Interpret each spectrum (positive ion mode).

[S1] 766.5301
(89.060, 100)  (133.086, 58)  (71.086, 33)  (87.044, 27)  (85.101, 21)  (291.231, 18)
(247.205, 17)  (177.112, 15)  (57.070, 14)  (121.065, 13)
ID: [M+NH4]+ of C39H72O13; a weak lead is CCCCCCCCCc1ccc(OCCOCCOCCOCCOCCOCCOCCOCCOCCOCCOCCOCCO)cc1 or something close to it. Class: Phenol ethers. Observed at 319 s.
Structure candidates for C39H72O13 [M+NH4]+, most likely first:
CCCCCCCCCc1ccc(OCCOCCOCCOCCOCCOCCOCCOCCOCCOCCOCCOCCO)cc1, p=34%
CCCCCCC(C)(C)c1ccc(OCCOCCOCCOCCOCCOCCOCCOCCOCCOCCOCCOCCO)cc1, p=10%
CCC(C)CCC(CC)c1ccc(OCCOCCOCCOCCOCCOCCOCCOCCOCCOCCOCCOCCO)cc1, p=6%
CCCCC(CCCC)c1ccc(OCCOCCOCCOCCOCCOCCOCCOCCOCCOCCOCCOCCO)cc1, p=3%
not listed, p=47%
Peaks:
57.070 C4H9+
71.086 C5H11+
85.101 C6H13+
87.044 C4H7O2+
89.060 C4H9O2+
121.065 C8H9O+
133.086 C6H13O3+
177.112 C8H17O4+
247.205 C17H27O+
291.231 C19H31O2+

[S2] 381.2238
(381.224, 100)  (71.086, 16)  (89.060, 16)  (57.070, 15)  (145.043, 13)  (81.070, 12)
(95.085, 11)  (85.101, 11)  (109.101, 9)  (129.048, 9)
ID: Best ion formula, uncertain: C19H34NaO6+. Another ion of the same compound would help confirm this. Observed at 319 s.
Peaks:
57.070 C4H9+
71.086 C5H11+
81.070 C6H9+
85.101 C6H13+
89.060 C4H9O2+
95.085 C7H11+
109.101 C8H13+
381.224 C19H34NaO6+ precursor

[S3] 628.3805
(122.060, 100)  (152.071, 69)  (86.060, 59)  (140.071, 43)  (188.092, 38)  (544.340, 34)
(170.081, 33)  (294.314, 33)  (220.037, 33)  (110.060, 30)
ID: Small ions: 86.060 C4H8NO+. Formula candidates: C29H59NO11P+ 0.10. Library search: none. Observed at 319 s.

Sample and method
Source: Homo sapiens
MS platform: Q Exactive
Study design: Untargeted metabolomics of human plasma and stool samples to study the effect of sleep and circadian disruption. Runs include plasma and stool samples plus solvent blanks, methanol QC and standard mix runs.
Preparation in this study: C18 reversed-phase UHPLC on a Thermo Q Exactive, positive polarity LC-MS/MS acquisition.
Material: feces
Method: C18 RP-UHPLC, positive mode, Q Exactive
Study: ONR HumanStudy
MassIVE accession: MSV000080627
